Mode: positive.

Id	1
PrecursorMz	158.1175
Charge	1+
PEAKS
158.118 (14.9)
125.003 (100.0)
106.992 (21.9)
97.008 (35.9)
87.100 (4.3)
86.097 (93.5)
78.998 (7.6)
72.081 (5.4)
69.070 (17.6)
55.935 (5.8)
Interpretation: Ion formula C8H16NO2+; adduct and structure open. This scan alone may not settle the call. It comes off at 1.8 min.

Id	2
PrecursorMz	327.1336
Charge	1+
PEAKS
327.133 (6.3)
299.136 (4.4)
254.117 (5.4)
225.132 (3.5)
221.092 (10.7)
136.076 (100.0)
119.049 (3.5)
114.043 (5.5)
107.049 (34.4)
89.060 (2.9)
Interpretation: Likely O=C1NC(Cc2ccc(O)cc2)C(=O)NC1Cc1ccc(O)cc1 or a close isomer (C18H18N2O4, [M+H]+). Class: Carboxylic acids and derivatives. (p = 0.78). It comes off at 1.8 min.
Structure candidates for C18H18N2O4 [M+H]+, most likely first: O=C1NC(Cc2ccc(O)cc2)C(=O)NC1Cc1ccc(O)cc1 (0.78); other (0.22)
Assigned peaks: m/z 107.049 C7H7O+; m/z 136.076 C8H10NO+; m/z 221.092 C11H13N2O3+; m/z 254.117 C16H16NO2+ (C2H3NO2 lost); m/z 327.133 precursor

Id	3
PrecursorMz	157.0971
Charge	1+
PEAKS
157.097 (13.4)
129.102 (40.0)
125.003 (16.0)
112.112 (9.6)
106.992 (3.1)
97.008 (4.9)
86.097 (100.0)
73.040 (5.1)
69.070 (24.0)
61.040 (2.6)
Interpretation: Ion C7H13N2O2+, likely [M+H]+ of C7H12N2O2; structure open. (p = 0.73). It comes off at 1.8 min.
Structure candidates, most likely first: 5-isobutylhydantoin, CC(C)CC1NC(=O)NC1=O as [M+H]+ (0.14); 5-butan-2-ylimidazolidine-2,4-dione, CCC(C)C1NC(=O)NC1=O as [M+H]+ (0.05); CC(C)CC(NC(N)=O)C(=O)O as [M+H-H2O]+ (0.04); other (0.77)
Assigned peaks: m/z 69.070 C5H9+ (C2H4N2O2 lost); m/z 73.040 C2H5N2O+ (C5H8O lost); m/z 86.097 C5H12N+ (C2HNO2 lost); m/z 129.102 C6H13N2O+ (CO lost); m/z 157.097 precursor

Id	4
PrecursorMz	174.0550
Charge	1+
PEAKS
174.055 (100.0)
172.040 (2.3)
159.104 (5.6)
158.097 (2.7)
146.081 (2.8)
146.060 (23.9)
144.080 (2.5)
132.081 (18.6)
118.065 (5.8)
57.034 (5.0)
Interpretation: Ion formula probably C10H8NO2+. It comes off at 1.8 min.

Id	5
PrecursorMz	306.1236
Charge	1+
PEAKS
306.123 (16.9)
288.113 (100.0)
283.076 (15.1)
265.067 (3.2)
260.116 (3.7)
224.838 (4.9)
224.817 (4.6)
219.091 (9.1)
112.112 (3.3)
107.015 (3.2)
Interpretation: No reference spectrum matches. Formula candidates: C18H16N3O2+ (45% of fragment height). Top candidate: [M+H]+ of C18H15N3O2. If C18H16N3O2+: fragments: 288.113 C18H14N3O+, 219.091 C15H11N2+. Precursor loses H2O to 288.113. It comes off at 1.9 min.

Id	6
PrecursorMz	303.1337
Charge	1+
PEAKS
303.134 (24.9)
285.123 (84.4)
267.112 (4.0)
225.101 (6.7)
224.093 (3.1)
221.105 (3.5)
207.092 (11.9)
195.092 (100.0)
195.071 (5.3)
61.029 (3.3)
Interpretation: Tentatively Aspergillspin B, OCC(O)C(O)CC(O)c1nccc2c1[nH]c1ccccc12 (C16H18N2O4, [M+H]+). (p = 0.54). It comes off at 1.9 min.
Structure candidates for C16H18N2O4 [M+H]+, most likely first: Aspergillspin B, OCC(O)C(O)CC(O)c1nccc2c1[nH]c1ccccc12 (0.54); other (0.46)
Assigned peaks: m/z 195.092 C13H11N2+; m/z 207.092 C14H11N2+ (C2H8O4 lost); m/z 285.123 C16H17N2O3+ (H2O lost); m/z 303.134 precursor

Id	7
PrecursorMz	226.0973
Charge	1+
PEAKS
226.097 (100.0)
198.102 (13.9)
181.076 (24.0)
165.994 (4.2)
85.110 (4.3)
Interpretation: Ion C13H12N3O+, likely [M+H]+ of C13H11N3O; structure open. (p = 0.90). It comes off at 1.9 min.
Structure candidates for C13H11N3O [M+H]+, most likely first: Cc1cc2c(nc1NC=O)[nH]c1ccccc12 (in silico) (0.10); 3,8-diamino-5H-phenanthridin-6-one, Nc1ccc2c(c1)[nH]c(=O)c1cc(N)ccc12 (0.06); other (0.84)
Assigned peaks: m/z 181.076 C12H9N2+ (CH3NO lost); m/z 198.102 C12H12N3+ (CO lost); m/z 226.097 precursor

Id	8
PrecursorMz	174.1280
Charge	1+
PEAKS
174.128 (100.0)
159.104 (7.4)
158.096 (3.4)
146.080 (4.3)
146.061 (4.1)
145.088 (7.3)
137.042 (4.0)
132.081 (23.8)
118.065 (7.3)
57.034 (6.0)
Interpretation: Likely 2,2,4-Trimethyl-1,2-dihydroquinoline, CC1=CC(C)(C)Nc2ccccc21 (C12H15N, [M+H]+). (p = 0.75). It comes off at 1.9 min.
Structure candidates for C12H15N [M+H]+, most likely first: 2,2,4-Trimethyl-1,2-dihydroquinoline, CC1=CC(C)(C)Nc2ccccc21 (0.75); other (0.25)
Assigned peaks: m/z 118.065 C8H8N+ (C4H8 lost); m/z 132.081 C9H10N+ (C3H6 lost); m/z 145.088 C10H11N+•; m/z 158.096 C11H12N+ (CH4 lost); m/z 159.104 C11H13N+•; m/z 174.128 precursor

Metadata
Sample origin: Bacillus subtilis
Mass spectrometer: Q Exactive HF
Preparation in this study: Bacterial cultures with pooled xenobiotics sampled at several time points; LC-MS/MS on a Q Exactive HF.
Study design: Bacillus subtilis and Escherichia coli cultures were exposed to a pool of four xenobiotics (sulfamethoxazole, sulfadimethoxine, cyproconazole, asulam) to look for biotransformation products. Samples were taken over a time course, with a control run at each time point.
Run details: method: Q Exactive HF; time: time point 5
Title: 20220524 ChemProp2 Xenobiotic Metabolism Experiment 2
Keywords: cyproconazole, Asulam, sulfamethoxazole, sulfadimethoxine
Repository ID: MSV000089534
